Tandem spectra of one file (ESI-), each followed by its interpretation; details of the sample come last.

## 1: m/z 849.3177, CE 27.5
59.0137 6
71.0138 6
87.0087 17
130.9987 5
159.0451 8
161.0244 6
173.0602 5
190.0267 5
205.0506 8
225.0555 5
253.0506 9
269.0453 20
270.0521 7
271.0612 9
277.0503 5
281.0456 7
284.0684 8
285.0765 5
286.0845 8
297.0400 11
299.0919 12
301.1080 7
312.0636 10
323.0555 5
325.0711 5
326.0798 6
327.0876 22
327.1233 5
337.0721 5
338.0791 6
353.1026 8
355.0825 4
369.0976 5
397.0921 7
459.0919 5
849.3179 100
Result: By mass alone: 87.0087 C3H3O3-, 71.0138 C3H3O2-, 59.0137 C2H3O2-.

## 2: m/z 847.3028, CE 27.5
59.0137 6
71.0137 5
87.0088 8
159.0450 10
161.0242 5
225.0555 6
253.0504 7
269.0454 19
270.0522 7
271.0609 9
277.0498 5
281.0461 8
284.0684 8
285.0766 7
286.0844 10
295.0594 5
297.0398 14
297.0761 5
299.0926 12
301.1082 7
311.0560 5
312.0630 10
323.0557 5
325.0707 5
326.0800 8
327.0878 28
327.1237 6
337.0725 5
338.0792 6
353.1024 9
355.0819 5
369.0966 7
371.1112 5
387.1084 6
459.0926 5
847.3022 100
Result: By mass alone: 87.0088 C3H3O3-, 71.0137 C3H3O2-, 59.0137 C2H3O2-.

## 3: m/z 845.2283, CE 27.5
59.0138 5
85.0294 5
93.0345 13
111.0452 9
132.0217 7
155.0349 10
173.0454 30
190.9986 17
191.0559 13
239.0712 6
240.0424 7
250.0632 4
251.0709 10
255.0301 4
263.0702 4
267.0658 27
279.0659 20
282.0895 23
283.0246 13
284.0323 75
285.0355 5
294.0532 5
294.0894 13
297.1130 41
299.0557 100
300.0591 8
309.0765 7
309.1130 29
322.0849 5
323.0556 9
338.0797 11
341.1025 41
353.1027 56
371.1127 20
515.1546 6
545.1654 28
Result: By mass alone: 111.0452 C6H7O2-, 93.0345 C6H5O-.

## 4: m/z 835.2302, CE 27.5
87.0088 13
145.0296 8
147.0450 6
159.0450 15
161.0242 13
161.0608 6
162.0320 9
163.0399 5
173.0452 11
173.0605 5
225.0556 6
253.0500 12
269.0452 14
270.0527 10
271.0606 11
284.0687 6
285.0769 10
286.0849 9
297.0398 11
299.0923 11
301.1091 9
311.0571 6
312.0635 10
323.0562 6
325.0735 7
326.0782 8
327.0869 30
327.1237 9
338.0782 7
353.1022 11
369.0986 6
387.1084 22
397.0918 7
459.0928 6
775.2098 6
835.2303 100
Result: Ion formula probably C38H43O21-.
Peak assignments: 87.0088 C3H3O3-; 145.0296 C9H5O2-; 147.0450 C9H7O2-; 159.0450 C10H7O2-; 161.0242 C9H5O3-; 161.0608 C10H9O2-; 162.0320 C9H6O3-•; 163.0399 C9H7O3-; 173.0452 C7H9O5-; 173.0605 C11H9O2-; 225.0556 C14H9O3-; 269.0452 C15H9O5-; 284.0687 C16H12O5-•; 285.0769 C16H13O5-; 286.0849 C16H14O5-•; 299.0923 C17H15O5-; 301.1091 C17H17O5-; 311.0571 C17H11O6-; 312.0635 C17H12O6-•; 323.0562 C18H11O6-; 325.0735 C18H13O6-; 327.0869 C18H15O6-; 327.1237 C19H19O5-; 369.0986 C20H17O7-; 387.1084 C20H19O8-; 459.0928 C22H19O11-; 775.2098 C36H39O19-; 835.2303 C38H43O21- precursor

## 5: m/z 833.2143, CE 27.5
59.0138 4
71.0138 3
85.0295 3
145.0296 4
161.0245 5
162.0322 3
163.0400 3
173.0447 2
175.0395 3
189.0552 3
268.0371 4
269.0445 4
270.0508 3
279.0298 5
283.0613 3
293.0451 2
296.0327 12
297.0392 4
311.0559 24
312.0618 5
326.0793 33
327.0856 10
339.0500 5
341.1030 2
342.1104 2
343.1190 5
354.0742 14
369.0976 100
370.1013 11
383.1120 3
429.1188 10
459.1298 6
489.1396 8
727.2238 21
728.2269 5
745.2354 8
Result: Ion formula probably C38H41O21-.
Peak assignments: 145.0296 C9H5O2-; 161.0245 C9H5O3-; 311.0559 C17H11O6-; 326.0793 C18H14O6-•; 343.1190 C19H19O6-; 354.0742 C19H14O7-•; 369.0976 C20H17O7-; 429.1188 C22H21O9-; 459.1298 C23H23O10-; 489.1396 C24H25O11-; 727.2238 C36H39O16-; 745.2354 C36H41O17-

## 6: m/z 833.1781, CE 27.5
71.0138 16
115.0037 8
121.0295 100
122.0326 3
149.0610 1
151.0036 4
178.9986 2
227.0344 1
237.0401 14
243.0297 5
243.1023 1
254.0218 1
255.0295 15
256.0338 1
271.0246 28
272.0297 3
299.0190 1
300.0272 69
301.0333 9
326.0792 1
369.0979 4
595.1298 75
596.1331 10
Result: By mass alone: 115.0037 C4H3O4-, 71.0138 C3H3O2-.

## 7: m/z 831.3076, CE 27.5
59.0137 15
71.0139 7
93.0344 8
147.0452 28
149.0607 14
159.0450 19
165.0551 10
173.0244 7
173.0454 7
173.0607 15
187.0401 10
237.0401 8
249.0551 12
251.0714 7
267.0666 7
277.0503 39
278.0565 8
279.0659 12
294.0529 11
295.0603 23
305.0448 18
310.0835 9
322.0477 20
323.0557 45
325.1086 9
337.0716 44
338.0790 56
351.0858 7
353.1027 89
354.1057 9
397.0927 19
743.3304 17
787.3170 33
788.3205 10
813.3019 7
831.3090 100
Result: C41H51O18-; most likely C41H52O18 as [M-H]-. No structure assigned.
Peak assignments: 59.0137 C2H3O2-; 71.0139 C3H3O2-; 93.0344 C6H5O-; 147.0452 C9H7O2-; 149.0607 C9H9O2-; 159.0450 C10H7O2-; 165.0551 C9H9O3-; 173.0454 C7H9O5-; 173.0607 C11H9O2-; 187.0401 C11H7O3-; 237.0401 C11H9O6-; 251.0714 C16H11O3-; 267.0666 C16H11O4-; 277.0503 C17H9O4-; 279.0659 C17H11O4-; 294.0529 C17H10O5-•; 322.0477 C18H10O6-•; 323.0557 C18H11O6-; 325.1086 C19H17O5-; 337.0716 C19H13O6-; 338.0790 C19H14O6-•; 353.1027 C20H17O6-; 397.0927 C21H17O8-; 743.3304 C39H51O14-; 787.3170 C40H51O16-; 813.3019 C41H49O17-; 831.3090 C41H51O18- precursor

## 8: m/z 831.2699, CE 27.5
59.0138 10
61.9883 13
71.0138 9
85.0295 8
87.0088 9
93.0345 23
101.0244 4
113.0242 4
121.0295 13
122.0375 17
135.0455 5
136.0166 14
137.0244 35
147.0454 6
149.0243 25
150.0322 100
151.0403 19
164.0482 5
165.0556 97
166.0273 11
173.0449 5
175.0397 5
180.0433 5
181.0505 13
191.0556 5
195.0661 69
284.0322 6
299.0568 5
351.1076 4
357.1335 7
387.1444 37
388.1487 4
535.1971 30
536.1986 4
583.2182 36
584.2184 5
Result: By mass alone: 93.0345 C6H5O-, 87.0088 C3H3O3-, 85.0295 C4H5O2-, 71.0138 C3H3O2-, 59.0138 C2H3O2-. Commonly read as 93.0345 (phenolate), though other structures fit.
